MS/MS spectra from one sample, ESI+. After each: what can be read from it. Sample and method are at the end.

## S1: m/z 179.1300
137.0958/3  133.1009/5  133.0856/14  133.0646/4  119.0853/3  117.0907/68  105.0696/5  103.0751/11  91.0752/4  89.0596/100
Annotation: Fragments with one fitting formula: 105.0696 C8H9+. Formula: undetermined. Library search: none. RT 2.7 min.

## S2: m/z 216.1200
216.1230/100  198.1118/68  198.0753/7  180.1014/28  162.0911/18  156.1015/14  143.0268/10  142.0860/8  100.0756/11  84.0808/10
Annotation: Fragments with one fitting formula: 142.0860 C7H12NO2+. Formula: undetermined. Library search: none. RT 0.9 min.

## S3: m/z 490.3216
473.2948/8(C21H45O11+ loss of NH3)  239.1489/3  221.1375/4  177.1119/23(C8H17O4+)  147.1013/4  133.0856/79  131.0701/5(C6H11O3+)  103.0751/7(C5H11O2+)  89.0596/100(C4H9O2+)  87.0440/15(C4H7O2+)
Annotation: [M+NH4]+ of C21H44O11, probably COCCOCCOCCOCCOCCOCCOCCOCCOCCOCCO. RT 4.4 min.
Candidates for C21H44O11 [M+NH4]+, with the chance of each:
  COCCOCCOCCOCCOCCOCCOCCOCCOCCOCCO 73%
  something else 27%

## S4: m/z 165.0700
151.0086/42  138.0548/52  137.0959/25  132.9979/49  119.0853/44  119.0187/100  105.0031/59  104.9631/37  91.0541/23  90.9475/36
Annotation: Formula: undetermined. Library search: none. RT 0.8 min.

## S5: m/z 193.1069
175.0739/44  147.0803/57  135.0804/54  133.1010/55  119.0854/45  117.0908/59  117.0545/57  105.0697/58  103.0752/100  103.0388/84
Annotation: Best ion formula, uncertain: C8H17O5+. RT 3.1 min.

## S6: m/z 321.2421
303.1586/100  285.1480/55  257.1535/59  199.1478/61  145.1010/90  133.1008/67  125.0958/62(C8H13O+ loss of C12H20O2)  119.0854/63(C9H11+)  107.0854/62(C8H11+)  105.0698/52(C8H9+)
Annotation: Ion C20H33O3+, likely [M+H]+ of C20H32O3; structure open. RT 6.3 min.

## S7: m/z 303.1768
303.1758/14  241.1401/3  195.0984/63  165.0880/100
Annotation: Ion C13H28NaO6+, likely [M+Na]+ of C13H28O6; structure open. Class: Organooxygen compounds. This ion alone may not settle the call. RT 4.4 min.

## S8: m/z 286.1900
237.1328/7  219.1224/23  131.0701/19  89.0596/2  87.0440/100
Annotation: Formula: undetermined. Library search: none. RT 2.6 min.
